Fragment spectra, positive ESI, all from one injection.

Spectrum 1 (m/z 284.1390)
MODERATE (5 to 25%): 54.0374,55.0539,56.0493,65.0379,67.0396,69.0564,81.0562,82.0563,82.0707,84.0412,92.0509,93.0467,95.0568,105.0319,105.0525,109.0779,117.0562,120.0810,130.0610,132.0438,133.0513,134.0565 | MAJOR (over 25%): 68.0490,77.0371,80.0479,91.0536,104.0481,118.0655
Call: Fragments: 118.0655 C8H8N+, 104.0481 C7H6N+, 91.0536 C7H7+, 80.0479 C5H6N+, 77.0371 C6H5+, 68.0490 C4H6N+. C16H18N3O2+; most likely C16H17N3O2 as [M+H]+. No structure assigned. RT = 0.7 min

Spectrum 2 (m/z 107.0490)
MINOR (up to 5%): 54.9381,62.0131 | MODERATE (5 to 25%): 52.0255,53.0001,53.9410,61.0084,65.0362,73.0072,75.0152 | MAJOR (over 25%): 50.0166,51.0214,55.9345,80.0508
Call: Mass differences fit C2H6O to 61.0084. Ion formula C7H7O+; adduct and structure open. A better scan would help confirm this. Some main peaks are unassigned, so the spectrum may be mixed. RT = 0.8 min

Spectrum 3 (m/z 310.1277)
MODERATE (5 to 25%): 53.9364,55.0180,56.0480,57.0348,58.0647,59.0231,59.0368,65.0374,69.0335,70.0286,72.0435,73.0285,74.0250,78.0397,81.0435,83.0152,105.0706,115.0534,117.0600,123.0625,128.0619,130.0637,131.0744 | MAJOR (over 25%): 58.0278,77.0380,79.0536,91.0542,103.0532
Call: Mass differences fit C6H12O6 to 130.0637. Assigned ions: 91.0542 C7H7+, 77.0380 C6H5+. Ion formula probably C15H20NO6+. RT = 0.5 min

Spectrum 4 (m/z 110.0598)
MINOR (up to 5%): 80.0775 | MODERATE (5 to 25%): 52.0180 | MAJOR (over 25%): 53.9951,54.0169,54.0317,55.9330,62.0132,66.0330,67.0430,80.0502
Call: Mass differences fit CH2O to 80.0502. Fragments: 80.0502 C5H6N+, 66.0330 C4H4N+. C6H8NO+; most likely C6H7NO as [M+H]+. No structure assigned. Some main peaks are unassigned, so the spectrum may be mixed. RT = 0.4 min

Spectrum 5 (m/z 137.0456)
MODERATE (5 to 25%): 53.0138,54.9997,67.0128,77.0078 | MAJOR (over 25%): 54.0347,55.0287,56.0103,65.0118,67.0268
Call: C5H5N4O+; most likely C5H4N4O as [M+H]+. No structure assigned. A better scan would help confirm this. RT = 0.5 min.
Possible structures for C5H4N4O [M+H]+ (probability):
- 0.30 Allopurinol, Oc1ncnc2n[nH]cc12
- 0.16 Hypoxanthine, Oc1ncnc2nc[nH]c12
- 0.15 8H-purin-2-ol, Oc1ncc2c(n1)=NCN=2
- 0.39 none of these

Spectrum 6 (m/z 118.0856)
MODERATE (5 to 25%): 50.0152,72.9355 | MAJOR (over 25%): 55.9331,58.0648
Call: Mass differences fit C2H4O2 to 58.0648. Ion formula probably C5H12NO2+. Likely class: Carboxylic acids and derivatives. RT = 0.1 min

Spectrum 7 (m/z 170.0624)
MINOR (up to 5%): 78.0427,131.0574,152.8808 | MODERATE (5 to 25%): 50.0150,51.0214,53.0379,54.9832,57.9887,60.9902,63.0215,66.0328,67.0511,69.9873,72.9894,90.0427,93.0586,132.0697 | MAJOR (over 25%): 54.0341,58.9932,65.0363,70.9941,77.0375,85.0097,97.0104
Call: Assigned ions: 97.0104 C5H5S+, 70.9941 C3H3S+. C8H12NOS+; most likely C8H11NOS as [M+H]+. No structure assigned. RT = 0.7 min

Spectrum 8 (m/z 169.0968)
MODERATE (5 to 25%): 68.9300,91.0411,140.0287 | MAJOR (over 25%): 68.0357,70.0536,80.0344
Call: Ion formula probably C8H13N2O2+. RT = 0.6 min

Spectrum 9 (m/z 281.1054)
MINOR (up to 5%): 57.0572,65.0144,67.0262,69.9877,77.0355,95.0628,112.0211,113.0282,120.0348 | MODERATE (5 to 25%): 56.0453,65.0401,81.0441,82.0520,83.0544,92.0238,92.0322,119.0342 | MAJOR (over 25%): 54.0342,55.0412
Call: Tentatively Quinoline, c1ccc2ncccc2c1 (C9H7N, [2M+Na]+). This ion alone may not settle the call. RT = 0.6 min

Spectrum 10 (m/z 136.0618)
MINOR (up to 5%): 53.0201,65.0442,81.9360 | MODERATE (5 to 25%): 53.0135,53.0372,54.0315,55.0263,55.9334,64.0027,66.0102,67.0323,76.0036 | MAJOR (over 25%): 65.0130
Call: Ion formula C5H6N5+; adduct and structure open. A better scan would help confirm this. RT = 0.5 min

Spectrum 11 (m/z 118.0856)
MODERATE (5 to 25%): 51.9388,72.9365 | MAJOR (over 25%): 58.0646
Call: Mass differences fit C2H4O2 to 58.0646. Ion formula C5H12NO2+; adduct and structure open. RT = 0.2 min

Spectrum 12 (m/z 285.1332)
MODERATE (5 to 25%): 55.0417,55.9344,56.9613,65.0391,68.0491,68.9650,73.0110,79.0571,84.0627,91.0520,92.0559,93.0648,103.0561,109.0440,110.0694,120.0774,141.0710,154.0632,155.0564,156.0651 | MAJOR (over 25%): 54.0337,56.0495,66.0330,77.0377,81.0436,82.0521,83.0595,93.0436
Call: Small ions: 65.0391 C5H5+, 56.0495 C3H6N+, 54.0337 C3H4N+. Candidate ion formulas, none certain: C15H17N4O2+ (79% of fragment height). RT = 0.7 min

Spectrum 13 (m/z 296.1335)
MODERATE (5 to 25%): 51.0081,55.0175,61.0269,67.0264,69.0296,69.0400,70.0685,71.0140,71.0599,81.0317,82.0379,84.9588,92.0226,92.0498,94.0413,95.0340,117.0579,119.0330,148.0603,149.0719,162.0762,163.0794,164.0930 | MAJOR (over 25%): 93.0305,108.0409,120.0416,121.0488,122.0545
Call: Mass differences fit C5H8O4 to 164.0930. [M+H]+ of C12H17N5O4, probably N6,N6-Dimethyladenosine, CN(C)c1ncnc2c1ncn2C1OC(CO)C(O)C1O. RT = 0.7 min.
Possible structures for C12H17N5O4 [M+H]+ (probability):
- 0.74 N6,N6-Dimethyladenosine, CN(C)c1ncnc2c1ncn2C1OC(CO)C(O)C1O
- 0.26 none of these

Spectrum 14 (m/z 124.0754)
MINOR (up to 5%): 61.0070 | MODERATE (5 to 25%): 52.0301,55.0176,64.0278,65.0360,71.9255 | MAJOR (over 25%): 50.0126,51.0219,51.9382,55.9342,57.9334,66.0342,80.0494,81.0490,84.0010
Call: Assigned ions: 80.0494 C5H6N+, 66.0342 C4H4N+, 55.0176 C3H3O+, 51.0219 C4H3+. C7H10NO+; most likely C7H9NO as [M+H]+. No structure assigned. Some main peaks are unassigned, so the spectrum may be mixed. RT = 0.6 min

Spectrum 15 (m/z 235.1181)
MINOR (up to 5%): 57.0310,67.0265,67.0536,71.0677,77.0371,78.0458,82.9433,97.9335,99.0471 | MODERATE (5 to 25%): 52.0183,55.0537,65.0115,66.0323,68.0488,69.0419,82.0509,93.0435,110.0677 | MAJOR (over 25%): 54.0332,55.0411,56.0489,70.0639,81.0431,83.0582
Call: Fragments: 93.0435 C5H5N2+, 81.0431 C4H5N2+, 70.0639 C4H8N+, 56.0489 C3H6N+, 55.0537 C4H7+, 54.0332 C3H4N+. Tentatively Cyclo(his-pro), O=C1C(Cc2cnc[nH]2)N=C(O)C2CCCN12 or a related isomer (C11H14N4O2, [M+H]+). Likely class: Carboxylic acids and derivatives. RT = 0.5 min.
Possible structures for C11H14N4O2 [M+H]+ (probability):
- 0.35 Cyclo(his-pro), O=C1C(Cc2cnc[nH]2)N=C(O)C2CCCN12
- 0.65 none of these

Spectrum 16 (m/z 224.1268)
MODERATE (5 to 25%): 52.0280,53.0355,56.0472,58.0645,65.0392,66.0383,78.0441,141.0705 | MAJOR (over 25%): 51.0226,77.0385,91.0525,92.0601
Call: Ion formula C12H18NO3+; adduct and structure open. A better scan would help confirm this. RT = 0.1 min

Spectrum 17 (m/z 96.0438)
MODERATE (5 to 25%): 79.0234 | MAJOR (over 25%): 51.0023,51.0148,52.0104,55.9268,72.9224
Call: Ion formula probably C5H6NO+. Some main peaks are unassigned, so the spectrum may be mixed. RT = 0.6 min

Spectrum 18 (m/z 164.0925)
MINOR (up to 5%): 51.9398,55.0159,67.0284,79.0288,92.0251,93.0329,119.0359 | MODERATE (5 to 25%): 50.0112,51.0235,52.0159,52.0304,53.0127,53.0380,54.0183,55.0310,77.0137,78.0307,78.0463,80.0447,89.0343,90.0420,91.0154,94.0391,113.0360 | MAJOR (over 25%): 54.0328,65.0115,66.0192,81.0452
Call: Ion formula C7H10N5+; adduct and structure open. A better scan would help confirm this. Some main peaks are unassigned, so the spectrum may be mixed. RT = 0.7 min

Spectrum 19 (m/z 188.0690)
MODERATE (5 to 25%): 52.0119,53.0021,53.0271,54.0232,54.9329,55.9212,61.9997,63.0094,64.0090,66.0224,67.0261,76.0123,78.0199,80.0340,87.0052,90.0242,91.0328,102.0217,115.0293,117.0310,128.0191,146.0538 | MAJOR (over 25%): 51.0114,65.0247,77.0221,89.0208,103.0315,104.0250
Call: Ion formula C11H10NO2+; adduct and structure open. A better scan would help confirm this. Some main peaks are unassigned, so the spectrum may be mixed. RT = 0.8 min

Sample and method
Organism: Antarctic bacteria
Acquired on: Agilent QTOF
Sample metadata: medium: M2
Project: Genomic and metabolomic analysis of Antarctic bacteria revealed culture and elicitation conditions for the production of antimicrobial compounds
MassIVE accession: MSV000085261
